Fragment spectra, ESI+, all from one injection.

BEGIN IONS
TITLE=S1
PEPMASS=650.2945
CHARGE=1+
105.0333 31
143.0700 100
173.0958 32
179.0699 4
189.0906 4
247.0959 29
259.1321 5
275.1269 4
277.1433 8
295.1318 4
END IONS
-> Ion C36H44NO10+, likely [M+NH4]+ of C36H40O10; structure open. Confidence 0.74. Elutes at 330 s.
Peak formulas, by exact mass: m/z 277.1433 C16H21O4+; m/z 259.1321 C16H19O3+; m/z 247.0959 C14H15O4+; m/z 189.0906 C12H13O2+; m/z 173.0958 C12H13O+; m/z 143.0700 C7H11O3+; m/z 105.0333 C7H5O+

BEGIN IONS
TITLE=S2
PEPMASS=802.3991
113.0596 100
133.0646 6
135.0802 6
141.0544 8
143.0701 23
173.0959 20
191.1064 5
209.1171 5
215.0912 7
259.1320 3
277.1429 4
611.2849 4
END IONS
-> Ion formula probably C40H61NNaO14+. This ion alone may not settle the call. Confidence 0.51. Elutes at 331 s.
Peak formulas, by exact mass: m/z 215.0912 C10H15O5+; m/z 209.1171 C12H17O3+; m/z 191.1064 C12H15O2+; m/z 173.0959 C12H13O+; m/z 143.0701 C7H11O3+; m/z 141.0544 C7H9O3+; m/z 135.0802 C9H11O+; m/z 133.0646 C9H9O+; m/z 113.0596 C6H9O2+

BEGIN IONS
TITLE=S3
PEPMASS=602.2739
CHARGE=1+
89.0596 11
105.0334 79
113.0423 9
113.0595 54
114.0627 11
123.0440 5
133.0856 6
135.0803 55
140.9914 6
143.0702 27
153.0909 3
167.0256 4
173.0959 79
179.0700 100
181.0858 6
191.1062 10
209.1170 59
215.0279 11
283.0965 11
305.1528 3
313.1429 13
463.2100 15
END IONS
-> Tentatively CC(C)(c1ccc(OCC(O)COC(=O)c2ccccc2)cc1)c1ccc(OCC(O)COC(=O)c2ccccc2)cc1 or a related isomer (C35H36O8, [M+NH4]+). Class: Benzene and substituted derivatives. Confidence 0.52. Elutes at 331 s.
Peak formulas, by exact mass: m/z 463.2100 C28H31O6+; m/z 313.1429 C19H21O4+; m/z 283.0965 C17H15O4+; m/z 209.1170 C12H17O3+; m/z 191.1062 C12H15O2+; m/z 181.0858 C10H13O3+; m/z 179.0700 C10H11O3+; m/z 173.0959 C12H13O+; m/z 143.0702 C7H11O3+; m/z 135.0803 C9H11O+; m/z 123.0440 C7H7O2+; m/z 113.0595 C6H9O2+; m/z 105.0334 C7H5O+
Structure candidates for C35H36O8 [M+NH4]+, most likely first: CC(C)(c1ccc(OCC(O)COC(=O)c2ccccc2)cc1)c1ccc(OCC(O)COC(=O)c2ccccc2)cc1: 0.42; not listed: 0.58

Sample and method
Organism: Homo sapiens
Instrument: Q Exactive
Clinical group: no disease reported
Method: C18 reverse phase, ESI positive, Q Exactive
Material: tooth powder
Extract: methanol-water (1:1)
Data set: phase2 1000 teeth
Tags: Teeth, Stains
